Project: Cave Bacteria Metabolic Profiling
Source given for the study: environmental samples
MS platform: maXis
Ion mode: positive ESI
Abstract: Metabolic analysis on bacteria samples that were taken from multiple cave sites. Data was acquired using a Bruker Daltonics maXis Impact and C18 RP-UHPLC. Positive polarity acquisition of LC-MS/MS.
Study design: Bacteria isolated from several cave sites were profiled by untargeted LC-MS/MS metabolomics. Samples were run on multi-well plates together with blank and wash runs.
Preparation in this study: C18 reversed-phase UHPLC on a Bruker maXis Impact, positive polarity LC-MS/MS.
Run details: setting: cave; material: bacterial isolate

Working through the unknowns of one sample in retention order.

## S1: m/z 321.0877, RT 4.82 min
(110.067, 7)
(144.083, 6)
(187.979, 5)
(219.093, 6) "C15H11N2+"
(229.074, 6)
(247.087, 100) "C16H11N2O+ (C2H2O3 lost)"
(248.091, 14)
(257.069, 13)
(257.091, 9)
(260.008, 8)
(269.992, 5)
(275.076, 6)
(276.094, 5)
(278.018, 13)
(303.075, 33) "C18H11N2O3+ (H2O lost)"
(304.078, 11)
(308.017, 7)
(321.084, 6) "precursor"
ID: Ion formula C18H13N2O4+; adduct and structure open. This scan alone may not settle the call.

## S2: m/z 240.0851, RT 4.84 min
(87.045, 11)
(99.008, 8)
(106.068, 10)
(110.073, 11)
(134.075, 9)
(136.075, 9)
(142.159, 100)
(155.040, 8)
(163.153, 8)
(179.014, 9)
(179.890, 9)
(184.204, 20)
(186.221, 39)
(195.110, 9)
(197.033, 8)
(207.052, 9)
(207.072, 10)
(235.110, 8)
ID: By mass alone: 87.045 C4H7O2+.

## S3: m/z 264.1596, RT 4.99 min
(45.008, 6)
(84.082, 6) "C5H10N+"
(94.067, 6) "C6H8N+"
(96.996, 6)
(98.978, 6)
(101.011, 8)
(103.053, 15) "C8H7+"
(106.068, 7)
(120.081, 100) "C8H10N+"
(132.061, 8)
(135.095, 8)
(163.127, 7)
(174.132, 6)
(199.115, 6)
(219.188, 9)
(235.102, 6)
(247.180, 10)
(248.117, 6)
ID: Likely formula C15H21NO3 ([M+H]+, ion C15H22NO3+).

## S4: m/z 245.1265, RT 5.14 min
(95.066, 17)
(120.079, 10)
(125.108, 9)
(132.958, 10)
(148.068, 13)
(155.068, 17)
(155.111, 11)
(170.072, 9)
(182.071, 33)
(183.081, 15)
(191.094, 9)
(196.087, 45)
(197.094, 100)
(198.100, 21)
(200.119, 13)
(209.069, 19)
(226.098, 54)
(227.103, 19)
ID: Ion formula probably C12H18N2NaO2+. Another ion of the same compound would help confirm this.

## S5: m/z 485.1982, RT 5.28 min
(110.072, 8)
(116.069, 8)
(172.095, 9)
(195.063, 24) "C8H12NaO4+"
(209.078, 29) "C9H14NaO4+"
(213.073, 16)
(215.079, 7)
(281.101, 20)
(282.105, 7)
(295.114, 59) "C13H20NaO6+"
(296.120, 19)
(299.109, 54)
(317.053, 7) "C12H13O10+"
(349.779, 6)
(381.151, 49)
(382.150, 14)
(385.143, 32) "C16H26NaO9+"
(485.197, 100) "precursor"
ID: Likely formula C21H34O11 ([M+Na]+, ion C21H34NaO11+). Class: Carboxylic acids and derivatives. This scan alone may not settle the call.
Possible structures for C21H34O11 [M+Na]+ (probability): COC(=O)CC(C)OC(=O)CC(C)OC(=O)CC(C)OC(=O)CC(C)OC(=O)CC(C)O (in silico): 21% | something else: 79%

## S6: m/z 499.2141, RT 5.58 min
(83.061, 8)
(172.099, 19)
(194.095, 9)
(209.080, 37)
(213.072, 47)
(223.096, 9)
(295.114, 15) "C13H20NaO6+"
(299.111, 14)
(306.970, 8)
(309.129, 100) "C14H22NaO6+"
(310.135, 9)
(313.124, 44) "C13H22NaO7+"
(325.183, 7)
(385.657, 9)
(395.168, 28)
(396.171, 10)
(399.161, 13)
(499.214, 66) "precursor"
ID: Likely formula C22H36O11 ([M+Na]+, ion C22H36NaO11+). This scan alone may not settle the call.

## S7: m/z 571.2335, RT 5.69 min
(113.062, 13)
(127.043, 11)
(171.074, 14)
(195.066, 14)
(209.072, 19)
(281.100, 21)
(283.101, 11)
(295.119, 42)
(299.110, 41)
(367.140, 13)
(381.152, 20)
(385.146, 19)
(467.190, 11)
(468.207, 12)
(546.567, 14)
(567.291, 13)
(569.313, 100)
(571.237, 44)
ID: Ion formula probably C25H40NaO13+. This scan alone may not settle the call.

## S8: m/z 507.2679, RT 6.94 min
(130.086, 13)
(158.084, 19)
(170.089, 14)
(176.993, 50)
(195.002, 87)
(205.131, 12)
(269.040, 12)
(283.192, 12) "C16H27O4+"
(311.272, 12)
(313.271, 65) "C19H37O3+"
(314.276, 31)
(415.222, 23)
(433.230, 14)
(437.233, 15) "C20H38O8P+ (C2H7NaO lost)"
(471.402, 13)
(476.257, 13)
(489.254, 14) "C22H43NaO8P+ (H2O lost)"
(507.270, 100) "precursor"
ID: A weak lead: LPG 16:0, C22H45O9P, [M+Na]+. Another ion of the same compound would help confirm this.

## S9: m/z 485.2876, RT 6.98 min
(85.104, 11)
(107.053, 9)
(112.079, 10)
(133.989, 9)
(145.132, 9)
(155.011, 19) "C3H8O5P+"
(172.097, 20)
(173.016, 11)
(201.153, 9)
(251.072, 9)
(265.018, 11)
(268.114, 9)
(313.273, 100) "C19H37O3+"
(314.275, 19)
(315.277, 10)
(344.963, 9)
(360.097, 9)
(482.265, 17)
ID: Probably LPG 16:0, C22H45O9P, as [M+H]+.

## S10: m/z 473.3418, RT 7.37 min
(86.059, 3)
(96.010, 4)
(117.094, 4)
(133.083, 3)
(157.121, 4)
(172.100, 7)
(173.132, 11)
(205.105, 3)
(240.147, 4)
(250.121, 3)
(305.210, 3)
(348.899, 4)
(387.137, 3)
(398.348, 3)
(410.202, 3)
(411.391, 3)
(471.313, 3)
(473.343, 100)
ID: By mass alone: 86.059 C4H8NO+.

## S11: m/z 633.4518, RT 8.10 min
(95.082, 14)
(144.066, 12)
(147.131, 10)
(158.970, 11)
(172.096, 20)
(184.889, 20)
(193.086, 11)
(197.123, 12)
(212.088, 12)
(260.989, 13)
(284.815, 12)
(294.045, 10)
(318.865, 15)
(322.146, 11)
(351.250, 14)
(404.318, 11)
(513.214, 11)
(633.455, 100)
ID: Ion formula probably C34H66O8P+. Another ion of the same compound would help confirm this.

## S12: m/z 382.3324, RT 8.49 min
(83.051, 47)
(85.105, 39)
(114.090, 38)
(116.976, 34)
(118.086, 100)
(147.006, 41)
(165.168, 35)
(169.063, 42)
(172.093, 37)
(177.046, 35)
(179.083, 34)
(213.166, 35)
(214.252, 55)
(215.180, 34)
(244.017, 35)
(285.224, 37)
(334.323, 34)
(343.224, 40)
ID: Ion formula probably C23H44NO3+.

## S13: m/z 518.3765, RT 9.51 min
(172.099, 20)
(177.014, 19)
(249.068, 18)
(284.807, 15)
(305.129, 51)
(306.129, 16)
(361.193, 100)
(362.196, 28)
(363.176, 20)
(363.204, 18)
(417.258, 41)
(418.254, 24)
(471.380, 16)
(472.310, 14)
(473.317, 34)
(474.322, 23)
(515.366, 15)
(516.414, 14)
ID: Precursor loses C2H7N to 473.317.

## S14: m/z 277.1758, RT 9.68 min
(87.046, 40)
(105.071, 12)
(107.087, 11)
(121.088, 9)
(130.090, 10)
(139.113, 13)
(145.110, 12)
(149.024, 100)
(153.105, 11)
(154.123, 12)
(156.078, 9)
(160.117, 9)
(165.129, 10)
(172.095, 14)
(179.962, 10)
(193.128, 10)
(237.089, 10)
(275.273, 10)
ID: By mass alone: 107.087 C8H11+, 87.046 C4H7O2+.

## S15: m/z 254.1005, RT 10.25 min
(86.061, 10) "C4H8NO+"
(86.994, 11)
(87.045, 57) "C4H7O2+"
(91.068, 11)
(99.055, 13)
(101.063, 23)
(112.076, 38) "C6H10NO+"
(165.126, 17)
(172.098, 100) "C8H14NO3+ (C2H3NaO2 lost)"
(173.102, 28)
(182.093, 10)
(183.092, 10)
(187.080, 10)
(187.122, 13)
(220.105, 10)
(225.103, 9)
(236.144, 11)
(237.104, 9)
ID: Likely formula C10H17NO5 ([M+Na]+, ion C10H17NNaO5+). Class: Carboxylic acids and derivatives. This scan alone may not settle the call.
Possible structures for C10H17NO5 [M+Na]+ (probability): 2-[acetyl(2-acetyloxyethyl)amino]ethyl acetate, CC(=O)OCCN(CCOC(C)=O)C(C)=O: 37% | something else: 63%
